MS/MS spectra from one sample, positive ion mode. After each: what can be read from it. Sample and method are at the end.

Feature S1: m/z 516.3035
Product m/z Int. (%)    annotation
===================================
70.0655     31          C4H8N+
72.0811     46          C4H10N+
84.0446     12          C4H6NO+
84.0810     10          C5H10N+
86.0966     100         C5H12N+
110.0714    17          C5H8N3+
120.0810    11          C8H10N+
136.0760    11          C8H10NO+
143.1183    15          C7H15N2O+
173.1292    11          C8H17N2O2+
Annotation: Ion C23H42N5O8+, likely [M+H]+ of C23H41N5O8; structure open. RT 2.7 min.

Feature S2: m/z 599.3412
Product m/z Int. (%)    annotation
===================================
70.0656     100         C4H8N+
72.0812     34          C4H10N+
84.0445     14          C4H6NO+
84.0809     14          C5H10N+
86.0967     93          C5H12N+
110.0714    12          C5H8N3+
129.1027    16
155.0817    19          C7H11N2O2+
187.1076    14          C8H15N2O3+
284.1239    12          C12H18N3O5+
Annotation: Best ion formula, uncertain: C27H47N6O9+. RT 2.7 min.

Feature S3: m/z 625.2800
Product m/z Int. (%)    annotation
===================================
70.0656     85          C4H8N+
72.0812     55          C4H10N+
84.0445     20          C4H6NO+
84.0810     15          C5H10N+
86.0966     100         C5H12N+
110.0715    30          C5H8N3+
120.0809    46          C8H10N+
129.1022    13
136.0764    19          C8H10NO+
207.1129    36          C11H15N2O2+
Annotation: Best ion formula, uncertain: C27H41N6O11+. RT 2.7 min.

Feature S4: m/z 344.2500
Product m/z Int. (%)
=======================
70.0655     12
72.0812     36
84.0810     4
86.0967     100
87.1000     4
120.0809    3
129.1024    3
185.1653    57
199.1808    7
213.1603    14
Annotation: Small ions: 86.0967 C5H12N+, 72.0812 C4H10N+, 70.0655 C4H8N+. No formula scored well. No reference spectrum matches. RT 2.7 min.

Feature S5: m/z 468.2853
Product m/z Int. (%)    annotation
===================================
70.0656     19          C4H8N+
72.0812     23          C4H10N+
84.0446     8           C4H6NO+
84.0811     11          C5H10N+
86.0967     31          C5H12N+
98.0966     100         C6H12N+
107.0493    8           C7H7O+
120.0810    12          C8H10N+
206.1181    40          C12H16NO2+
468.2884    14          precursor
Annotation: Best ion formula, uncertain: C27H38N3O4+. RT 2.7 min.

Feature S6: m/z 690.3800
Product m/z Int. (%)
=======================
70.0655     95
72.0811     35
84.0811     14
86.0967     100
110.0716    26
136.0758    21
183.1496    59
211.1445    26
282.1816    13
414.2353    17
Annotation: Small ions: 136.0758 C8H10NO+, 110.0716 C5H8N3+, 86.0967 C5H12N+, 84.0811 C5H10N+, 72.0811 C4H10N+, 70.0655 C4H8N+. No formula scored well. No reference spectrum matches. RT 2.7 min.

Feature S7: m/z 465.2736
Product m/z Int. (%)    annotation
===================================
70.0656     23          C4H8N+
72.0812     52          C4H10N+
86.0967     100         C5H12N+
110.0714    11          C5H8N3+
120.0810    28          C8H10N+
132.1023    13          C6H14NO2+
136.0760    57          C8H10NO+
203.1391    12          C9H19N2O3+
235.1444    39          C13H19N2O2+
263.1393    11          C14H19N2O3+
Annotation: Best ion formula, uncertain: C23H37N4O6+. RT 2.8 min.

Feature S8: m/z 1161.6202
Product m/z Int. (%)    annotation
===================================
70.0655     100         C4H8N+
74.0604     44          C3H8NO+
84.0809     36          C5H10N+
86.0967     99          C5H12N+
129.1024    45
173.0924    61          C7H13N2O3+
197.1290    42
215.1398    83          C10H19N2O3+
268.1301    39
326.1704    36
Annotation: Best ion formula, uncertain: C50H89N12O17S+. RT 2.8 min.

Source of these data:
Sample origin: Mus musculus
Mass spectrometer: Q Exactive
Material: caecum
Method: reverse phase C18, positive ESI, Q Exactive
Extract: methanol-water (1:1)
Data set: ABX 3D Mouse Plates 1-16
MassIVE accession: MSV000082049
